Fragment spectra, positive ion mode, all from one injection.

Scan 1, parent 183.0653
**50-100%** 95.050 [C6H7O+ (C3H4O3 lost)] / 125.023 [C6H5O3+ (C3H6O lost)] / 140.047 [C7H8O3+•]
**20-50%** 97.029 [C5H5O2+ (C4H6O2 lost)] / 123.045 [C7H7O2+ (C2H4O2 lost)]
**5-20%** 77.040 / 96.053 / 98.037 / 105.045 / 107.013 / 108.023 / 111.045 / 121.039 / 139.040 [C7H7O3+ (C2H4O lost)] / 141.049
**0-5%** 65.042 / 67.057 / 81.033 / 93.032 / 110.035 / 124.048 / 126.028 / 139.015 / 154.065 / 155.074
ID: Tentatively Syringaldehyde, COc1cc(C=O)cc(OC)c1O or a related isomer (C9H10O4, [M+H]+). Class: Phenols. Elutes at 3.3 min.
Possible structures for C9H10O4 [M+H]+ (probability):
  Syringaldehyde, COc1cc(C=O)cc(OC)c1O 37%
  not listed 63%

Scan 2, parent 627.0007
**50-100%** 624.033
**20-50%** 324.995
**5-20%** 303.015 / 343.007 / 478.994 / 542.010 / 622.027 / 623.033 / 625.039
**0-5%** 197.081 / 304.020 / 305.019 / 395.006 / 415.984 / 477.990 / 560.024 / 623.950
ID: Composition C28H12NaO16+; not identified further. This ion alone may not settle the call. Much of the strong signal is not assigned to this ion. Elutes at 3.7 min.

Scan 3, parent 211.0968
**50-100%** 167.071 [C9H11O3+ (C2H4O lost)]
**20-50%** 121.066 / 123.045
**5-20%** 91.054 [C7H7+] / 103.054 [C8H7+] / 106.041 / 122.037 / 137.061 / 149.059 [C9H9O2+ (C2H6O2 lost)] / 150.066 / 151.039 [C8H7O3+ (C3H8O lost)] / 152.047 / 165.056 [C9H9O3+ (C2H6O lost)] / 166.064 / 168.074 / 180.078 [C10H12O3+•]
ID: Ion C11H15O4+, likely [M+H]+ of C11H14O4; structure open. Elutes at 3.8 min.
Possible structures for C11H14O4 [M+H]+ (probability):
  3-(4-hydroxy-3,5-dimethoxyphenyl)propanal, COc1cc(CCC=O)cc(OC)c1O 15%
  not listed 85%

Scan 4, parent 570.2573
**50-100%** 249.112 [C14H17O4+]
**5-20%** 250.115
**0-5%** 187.077 [C12H11O2+] / 219.104 / 233.118 [C14H17O3+] / 237.111 / 251.125
ID: Ion C27H40NO12+, likely [M+NH4]+ of C27H36O12; structure open. Elutes at 3.8 min.
Possible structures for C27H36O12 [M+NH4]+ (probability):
  Lyoniside, COc1cc(C2c3c(cc(OC)c(O)c3OC)CC(CO)C2COC2OCC(O)C(O)C2O)cc(OC)c1O 30%
  not listed 70%

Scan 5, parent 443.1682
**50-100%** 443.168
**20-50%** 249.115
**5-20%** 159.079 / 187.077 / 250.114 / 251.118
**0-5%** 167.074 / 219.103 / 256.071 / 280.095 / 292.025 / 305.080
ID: Ion formula probably C22H28NaO8+. Elutes at 3.8 min.

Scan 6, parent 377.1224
**50-100%** 167.071 [C9H11O3+] / 181.049 [C9H9O4+]
**5-20%** 107.051 / 121.065 [C8H9O+] / 151.079 / 163.041 / 168.074 / 180.080 / 182.051 / 328.998 / 329.101 [C18H17O6+ (CH4O2 lost)]
**0-5%** 315.088 [C17H15O6+ (C2H6O2 lost)]
ID: Ion C19H21O8+, likely [M+H]+ of C19H20O8; structure open. Elutes at 4.2 min.
Possible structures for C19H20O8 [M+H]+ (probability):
  COc1cc(OC)c2c(c1)OC(c1ccc(OCC(=O)O)c(O)c1)C(O)C2 39%
  COc1cc(OC)c2c(c1)OC(c1cc(O)c(OC)cc1O)C(OC)C2=O 3%
  not listed 58%

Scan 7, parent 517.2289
**50-100%** 153.018 [C7H5O4+]
**20-50%** 139.112 [C9H15O+] / 185.154 [C11H21O2+]
**5-20%** 97.103 / 111.118 / 121.100 / 127.040 / 154.023 / 167.067 / 171.031 / 315.076
**0-5%** 186.156
ID: Ion C24H37O12+, likely [M+H]+ of C24H36O12; structure open. Class: Fatty Acyls. Elutes at 4.9 min.
Possible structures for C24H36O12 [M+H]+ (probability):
  CCCCC(OC1OC(COC(=O)c2cc(O)c(O)c(O)c2)C(O)C(O)C1O)C(C)CC(=O)OCC (in silico) 17%
  not listed 83%

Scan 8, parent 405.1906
**50-100%** 167.071 [C9H11O3+]
**5-20%** 131.046 / 161.060 [C10H9O2+] / 163.074 / 168.073 / 181.048 / 193.085 [C11H13O3+]
**0-5%** 145.053
ID: Ion C22H29O7+, likely [M+H]+ of C22H28O7; structure open. Elutes at 5.0 min.
Possible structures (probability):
  COc1cc(CCC(=O)CC(O)CCc2cc(OC)c(O)c(OC)c2)ccc1O as [M+H]+ 30%
  COc1cc(CCC2CC(O)CC(c3cc(OC)c(O)c(OC)c3)O2)ccc1O as [M+H]+ 9%
  5,5'-Dimethoxysecoisolariciresinol, COc1cc(CC(CO)C(CO)Cc2cc(OC)c(O)c(OC)c2)cc(OC)c1O as [M+H-H2O]+ 4%
  not listed 57%

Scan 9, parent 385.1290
**50-100%** 181.049 [C9H9O4+] / 231.066 [C13H11O4+]
**5-20%** 160.051 / 182.055 / 198.033 / 199.036 / 216.042 [C12H8O4+•] / 232.067
**0-5%** 125.062 / 137.061 / 142.022 / 171.045 / 174.032 / 183.058 / 188.045
ID: Ion C21H21O7+, likely [M+H]+ of C21H20O7; structure open. Elutes at 5.3 min.

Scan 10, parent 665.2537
**50-100%** 665.258 [C34H42NaO12+ (precursor)]
**20-50%** 440.146
**5-20%** 441.147 / 622.033
**0-5%** 425.120 [C21H22NaO8+] / 442.147
ID: Ion C34H42NaO12+, likely [M+Na]+ of C34H42O12; structure open. Elutes at 5.6 min.
Possible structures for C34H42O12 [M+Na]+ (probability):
  COc1cc(C2OCC3C(c4cc(OC)c(OC(C)C(O)c5cc(OC)c(OC)c(OC)c5)c(OC)c4)OCC23)cc(OC)c1O (in silico) 5%
  COc1cc(C(OC)C(C)Oc2c(OC)cc(C3OCC4C(c5cc(OC)c(O)c(OC)c5)OCC34)cc2OC)cc(OC)c1O (in silico) 5%
  not listed 90%

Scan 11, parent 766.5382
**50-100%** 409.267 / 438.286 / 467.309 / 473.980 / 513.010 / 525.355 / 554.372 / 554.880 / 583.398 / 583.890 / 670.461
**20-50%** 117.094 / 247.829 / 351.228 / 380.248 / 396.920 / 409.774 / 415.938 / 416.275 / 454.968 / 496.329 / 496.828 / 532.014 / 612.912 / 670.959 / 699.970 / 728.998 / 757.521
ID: Ion formula probably C43H77NO8P+. Elutes at 12.1 min.

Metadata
Source given for the study: food fermentation metagenome
MS platform: maXis
Preparation in this study: Standard ethanol extraction; C18 reversed-phase UHPLC, Bruker maXis Impact QTOF, positive polarity LC-MS/MS.
Method: C18 RP-UHPLC, positive polarity, maXis Impact
Extract: ethanol
Study: GFOP - Food - Plate18 fermentedLQ
Keywords: Global FoodOmics, GFOP, food, fermented, liquid, beverage
